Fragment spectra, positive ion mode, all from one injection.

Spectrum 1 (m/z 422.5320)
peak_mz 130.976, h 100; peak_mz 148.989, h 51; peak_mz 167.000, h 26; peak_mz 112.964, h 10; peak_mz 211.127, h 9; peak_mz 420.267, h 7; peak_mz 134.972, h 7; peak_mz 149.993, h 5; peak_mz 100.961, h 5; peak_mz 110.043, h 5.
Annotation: Likely inorganic or metal-containing ion. (p = 0.80). Eluted at 299 s.

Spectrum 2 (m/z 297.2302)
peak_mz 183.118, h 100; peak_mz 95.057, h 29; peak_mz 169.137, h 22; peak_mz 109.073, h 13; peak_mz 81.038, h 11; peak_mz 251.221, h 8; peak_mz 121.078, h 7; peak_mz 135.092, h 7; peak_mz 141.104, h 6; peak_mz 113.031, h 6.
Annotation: Fragments with one fitting formula: 135.092 C8H11N2+. Eluted at 322 s.

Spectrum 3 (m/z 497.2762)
peak_mz 497.276, h 100, id precursor; peak_mz 441.212, h 30, id C22H26N8NaO+ (loss of C4H8); peak_mz 442.220, h 9, id C22H27N8NaO+•; peak_mz 212.039, h 5; peak_mz 311.280, h 4; peak_mz 132.077, h 4; peak_mz 230.052, h 4; peak_mz 129.074, h 3; peak_mz 386.147, h 3; peak_mz 183.127, h 3.
Annotation: Ion formula probably C26H34N8NaO+. This scan alone may not settle the call. (p = 0.78). Eluted at 343 s.

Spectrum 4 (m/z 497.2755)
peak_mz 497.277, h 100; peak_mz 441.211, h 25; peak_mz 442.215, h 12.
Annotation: Ion formula probably C27H37N4O5+. This scan alone may not settle the call. Eluted at 349 s.

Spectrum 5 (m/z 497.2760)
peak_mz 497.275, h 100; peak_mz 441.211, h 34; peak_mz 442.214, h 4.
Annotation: Ion formula probably C27H37N4O5+. This scan alone may not settle the call. Eluted at 351 s.

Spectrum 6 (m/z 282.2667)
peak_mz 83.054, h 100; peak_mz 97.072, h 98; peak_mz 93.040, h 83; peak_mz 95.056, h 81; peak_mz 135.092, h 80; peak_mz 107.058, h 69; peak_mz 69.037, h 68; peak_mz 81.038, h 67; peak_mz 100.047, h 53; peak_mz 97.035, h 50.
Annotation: Unknown. Eluted at 358 s.

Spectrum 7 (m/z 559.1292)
peak_mz 559.128, h 100, id precursor; peak_mz 357.057, h 13; peak_mz 223.049, h 10; peak_mz 225.024, h 9; peak_mz 299.052, h 8, id C20H11OS+; peak_mz 301.047, h 8; peak_mz 356.061, h 8; peak_mz 286.994, h 8, id C10H5ClN4NaO3+; peak_mz 226.028, h 6; peak_mz 285.997, h 6.
Annotation: Ion formula probably C26H25ClN6NaO3S+. This scan alone may not settle the call. (p = 0.69). Eluted at 373 s.
Possible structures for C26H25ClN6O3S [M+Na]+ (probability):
  N#CCCN(C1CCCC1)S(=O)(=O)c1ccc(Nc2ncc3c(n2)-c2ccc(Cl)cc2NC(=O)C3)cc1: 0.08
  [C-]#[N+]CCN(C1CCCC1)S(=O)(=O)c1ccc(Nc2ncc3c(n2)-c2ccc(Cl)cc2NC(=O)C3)cc1: 0.03
  not listed: 0.89

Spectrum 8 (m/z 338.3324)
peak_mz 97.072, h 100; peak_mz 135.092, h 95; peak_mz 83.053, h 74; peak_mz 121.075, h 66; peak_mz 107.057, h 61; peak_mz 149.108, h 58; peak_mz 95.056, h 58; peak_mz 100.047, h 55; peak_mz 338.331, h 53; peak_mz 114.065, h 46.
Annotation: Unassigned. Eluted at 407 s.

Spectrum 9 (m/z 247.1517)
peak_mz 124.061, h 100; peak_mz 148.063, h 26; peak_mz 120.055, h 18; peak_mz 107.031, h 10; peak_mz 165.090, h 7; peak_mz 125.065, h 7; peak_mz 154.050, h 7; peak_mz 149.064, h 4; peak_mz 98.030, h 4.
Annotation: No confident match or formula. Eluted at 419 s.

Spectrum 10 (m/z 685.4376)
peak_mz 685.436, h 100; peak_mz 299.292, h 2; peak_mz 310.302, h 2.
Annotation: Ion formula probably C37H67O7P2+. This scan alone may not settle the call. Eluted at 438 s.

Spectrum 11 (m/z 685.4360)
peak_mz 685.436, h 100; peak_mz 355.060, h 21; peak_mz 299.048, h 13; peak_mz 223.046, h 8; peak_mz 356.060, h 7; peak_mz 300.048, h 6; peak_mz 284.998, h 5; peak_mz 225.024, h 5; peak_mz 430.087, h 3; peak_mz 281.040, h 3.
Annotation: Ion formula probably C42H63NaO4P+. Another ion of the same compound would help confirm this. Eluted at 447 s.

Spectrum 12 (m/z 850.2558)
peak_mz 355.061, h 100; peak_mz 359.019, h 37; peak_mz 356.063, h 33; peak_mz 299.050, h 31; peak_mz 371.094, h 30; peak_mz 429.083, h 25, id C21H17O10+; peak_mz 223.046, h 20; peak_mz 357.059, h 20; peak_mz 284.997, h 16, id C6H7NO12+•; peak_mz 372.093, h 14, id C15H18NO10+.
Annotation: Ion formula probably C42H44NO18+. Another ion of the same compound would help confirm this. (p = 0.78). Eluted at 459 s.

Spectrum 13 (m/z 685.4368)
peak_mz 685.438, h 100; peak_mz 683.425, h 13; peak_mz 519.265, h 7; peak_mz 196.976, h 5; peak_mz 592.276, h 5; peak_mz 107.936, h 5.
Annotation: Composition C42H63NaO4P+; not identified further. Another ion of the same compound would help confirm this. Eluted at 489 s.

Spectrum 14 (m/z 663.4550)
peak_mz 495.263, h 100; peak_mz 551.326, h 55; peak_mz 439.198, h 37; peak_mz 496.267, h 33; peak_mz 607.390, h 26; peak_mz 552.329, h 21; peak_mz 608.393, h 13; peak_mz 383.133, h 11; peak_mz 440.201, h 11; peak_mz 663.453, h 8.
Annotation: Composition C42H64O4P+; not identified further. This scan alone may not settle the call. Eluted at 502 s.

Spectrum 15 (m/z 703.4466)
peak_mz 607.391, h 100; peak_mz 495.262, h 95, id C28H41NaO4P+; peak_mz 551.326, h 83, id C32H49NaO4P+ (loss of C10H16O); peak_mz 663.453, h 51; peak_mz 439.201, h 16, id C24H33NaO4P+; peak_mz 701.416, h 14; peak_mz 496.268, h 11; peak_mz 608.396, h 10; peak_mz 552.336, h 7; peak_mz 440.204, h 4.
Annotation: Ion formula probably C42H65NaO5P+. (p = 0.87). Eluted at 507 s.

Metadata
Organism listed for the study: Skin microbe isolates
Mass spectrometer: impact HD
Extract: SPE HLB, 100% MeOH elution
Setting: human skin isolate
Medium: TSB
Material: culture extract of skin isolate
Dataset: Human Skin Microbiome Isolates
